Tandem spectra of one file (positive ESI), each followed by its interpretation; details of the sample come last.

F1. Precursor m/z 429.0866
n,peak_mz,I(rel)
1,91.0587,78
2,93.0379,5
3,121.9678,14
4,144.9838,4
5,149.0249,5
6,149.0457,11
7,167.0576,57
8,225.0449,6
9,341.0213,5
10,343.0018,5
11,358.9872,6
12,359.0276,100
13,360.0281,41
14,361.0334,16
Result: Likely siloxane background ion. Confidence 0.95. Retention time: 7.1 min.

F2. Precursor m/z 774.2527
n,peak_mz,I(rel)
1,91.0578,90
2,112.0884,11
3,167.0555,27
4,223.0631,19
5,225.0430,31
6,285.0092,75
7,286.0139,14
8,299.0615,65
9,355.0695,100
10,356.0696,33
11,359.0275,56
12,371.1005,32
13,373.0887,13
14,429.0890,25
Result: Likely siloxane background ion. Confidence 0.95. Retention time: 6.6 min.

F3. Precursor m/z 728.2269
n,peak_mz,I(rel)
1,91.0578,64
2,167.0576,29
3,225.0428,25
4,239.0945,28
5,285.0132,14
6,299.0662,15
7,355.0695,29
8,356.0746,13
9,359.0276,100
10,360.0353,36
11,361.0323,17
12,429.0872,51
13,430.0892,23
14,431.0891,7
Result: Likely siloxane background ion. Confidence 0.95. Retention time: 7.1 min.

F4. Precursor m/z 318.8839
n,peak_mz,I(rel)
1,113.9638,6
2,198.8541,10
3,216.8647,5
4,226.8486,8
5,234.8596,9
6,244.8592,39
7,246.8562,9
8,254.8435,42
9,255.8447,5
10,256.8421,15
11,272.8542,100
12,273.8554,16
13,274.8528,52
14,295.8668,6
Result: Likely inorganic or metal-containing ion. Confidence 0.80. Retention time: 7.8 min.

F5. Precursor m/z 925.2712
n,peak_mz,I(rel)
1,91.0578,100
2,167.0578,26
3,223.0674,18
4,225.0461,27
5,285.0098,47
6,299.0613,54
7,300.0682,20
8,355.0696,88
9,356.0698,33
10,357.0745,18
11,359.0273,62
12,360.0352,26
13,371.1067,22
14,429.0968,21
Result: Likely siloxane background ion. Confidence 0.95. Retention time: 6.5 min.

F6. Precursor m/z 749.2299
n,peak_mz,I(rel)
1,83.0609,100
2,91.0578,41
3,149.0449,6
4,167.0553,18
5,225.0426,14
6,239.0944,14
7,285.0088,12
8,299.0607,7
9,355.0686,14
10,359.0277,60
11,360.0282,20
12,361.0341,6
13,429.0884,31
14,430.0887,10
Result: Likely siloxane background ion. Confidence 0.95. Retention time: 7.1 min.

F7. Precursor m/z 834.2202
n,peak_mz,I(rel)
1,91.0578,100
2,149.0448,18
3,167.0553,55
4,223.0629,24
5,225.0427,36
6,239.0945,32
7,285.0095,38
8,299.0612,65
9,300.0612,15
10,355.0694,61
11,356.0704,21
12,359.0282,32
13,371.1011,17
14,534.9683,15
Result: Likely siloxane background ion. Confidence 0.95. Retention time: 6.4 min.

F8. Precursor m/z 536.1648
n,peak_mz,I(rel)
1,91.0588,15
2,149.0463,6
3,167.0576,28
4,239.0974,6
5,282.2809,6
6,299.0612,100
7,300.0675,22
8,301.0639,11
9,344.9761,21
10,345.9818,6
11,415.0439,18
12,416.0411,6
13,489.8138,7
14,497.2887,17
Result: Likely siloxane background ion. Confidence 0.95. Retention time: 6.6 min.

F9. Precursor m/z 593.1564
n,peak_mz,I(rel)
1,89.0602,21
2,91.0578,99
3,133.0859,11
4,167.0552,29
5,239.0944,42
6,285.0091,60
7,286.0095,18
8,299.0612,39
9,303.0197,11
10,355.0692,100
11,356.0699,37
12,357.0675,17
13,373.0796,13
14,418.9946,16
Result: Likely siloxane background ion. Confidence 0.95. Retention time: 5.8 min.

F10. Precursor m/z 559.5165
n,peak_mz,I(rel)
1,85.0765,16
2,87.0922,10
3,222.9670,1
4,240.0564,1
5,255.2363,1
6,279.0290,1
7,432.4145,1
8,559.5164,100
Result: [M+Na]+ of C34H68N2O2; a weak lead is N-[2-(hexadecanoylamino)ethyl]hexadecanamide, CCCCCCCCCCCCCCCC(=O)NCCNC(=O)CCCCCCCCCCCCCCC or something close to it. Class: Fatty Acyls. This ion alone may not settle the call. Confidence 0.56. Retention time: 6.9 min.

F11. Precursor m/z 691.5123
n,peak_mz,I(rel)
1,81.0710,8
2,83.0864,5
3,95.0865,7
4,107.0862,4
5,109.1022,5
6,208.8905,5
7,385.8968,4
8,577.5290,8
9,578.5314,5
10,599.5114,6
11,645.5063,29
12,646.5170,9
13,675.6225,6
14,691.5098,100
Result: Fragments: 645.5063 C38H70NaO6+, 81.0710 C6H9+. Ion formula probably C39H72NaO8+. Confidence 0.61. Retention time: 6.5 min.

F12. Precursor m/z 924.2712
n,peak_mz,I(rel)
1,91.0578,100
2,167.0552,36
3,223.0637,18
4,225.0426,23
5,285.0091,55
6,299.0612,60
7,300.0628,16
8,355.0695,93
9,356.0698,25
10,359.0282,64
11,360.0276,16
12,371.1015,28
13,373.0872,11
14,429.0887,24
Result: Likely siloxane background ion. Confidence 0.95. Retention time: 6.0 min.

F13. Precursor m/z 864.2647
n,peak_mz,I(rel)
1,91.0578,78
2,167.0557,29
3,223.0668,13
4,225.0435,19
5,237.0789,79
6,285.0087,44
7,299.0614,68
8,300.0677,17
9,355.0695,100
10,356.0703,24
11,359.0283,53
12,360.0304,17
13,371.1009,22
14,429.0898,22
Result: Likely siloxane background ion. Confidence 0.95. Retention time: 6.4 min.

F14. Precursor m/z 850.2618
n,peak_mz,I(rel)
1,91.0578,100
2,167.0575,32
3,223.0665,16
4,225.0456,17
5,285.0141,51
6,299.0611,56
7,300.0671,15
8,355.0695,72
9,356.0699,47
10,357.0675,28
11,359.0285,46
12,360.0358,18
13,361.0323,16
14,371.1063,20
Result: Likely siloxane background ion. Confidence 0.95. Retention time: 6.3 min.

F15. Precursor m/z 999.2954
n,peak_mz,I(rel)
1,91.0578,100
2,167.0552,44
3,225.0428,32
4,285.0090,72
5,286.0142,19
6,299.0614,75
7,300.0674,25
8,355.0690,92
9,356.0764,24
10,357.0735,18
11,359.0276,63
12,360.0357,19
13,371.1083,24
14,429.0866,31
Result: Likely siloxane background ion. Confidence 0.95. Retention time: 7.2 min.

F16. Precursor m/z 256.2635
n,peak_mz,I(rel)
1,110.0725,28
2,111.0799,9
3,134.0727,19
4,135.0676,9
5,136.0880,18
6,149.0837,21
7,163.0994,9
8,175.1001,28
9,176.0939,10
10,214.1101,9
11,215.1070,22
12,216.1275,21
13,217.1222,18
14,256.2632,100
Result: The ion is C16H34NO+. A better scan would help confirm this. Retention time: 6.0 min.

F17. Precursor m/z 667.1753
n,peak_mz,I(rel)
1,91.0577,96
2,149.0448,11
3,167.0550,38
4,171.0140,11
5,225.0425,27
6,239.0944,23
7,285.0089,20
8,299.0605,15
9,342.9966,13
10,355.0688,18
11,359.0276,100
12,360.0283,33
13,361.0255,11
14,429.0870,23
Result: Likely siloxane background ion. Confidence 0.95. Retention time: 7.2 min.

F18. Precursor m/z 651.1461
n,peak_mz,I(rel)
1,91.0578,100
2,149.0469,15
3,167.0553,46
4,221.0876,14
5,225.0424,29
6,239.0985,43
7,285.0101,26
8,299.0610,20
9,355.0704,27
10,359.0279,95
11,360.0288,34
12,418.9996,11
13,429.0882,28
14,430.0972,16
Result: Likely siloxane background ion. Confidence 0.95. Retention time: 7.1 min.

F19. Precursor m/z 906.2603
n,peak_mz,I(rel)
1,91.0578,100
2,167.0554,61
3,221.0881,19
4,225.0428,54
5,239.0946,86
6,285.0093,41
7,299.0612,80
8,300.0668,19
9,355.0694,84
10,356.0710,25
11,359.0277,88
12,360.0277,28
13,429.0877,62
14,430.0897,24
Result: Likely siloxane background ion. Confidence 0.95. Retention time: 7.6 min.

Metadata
Listed for the study as a whole: Homo sapiens, environmental samples
Mass spectrometer: Orbitrap (Q-Exactive)
Preparation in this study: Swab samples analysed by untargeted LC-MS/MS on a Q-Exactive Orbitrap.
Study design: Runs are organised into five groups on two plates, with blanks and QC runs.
Material: swab
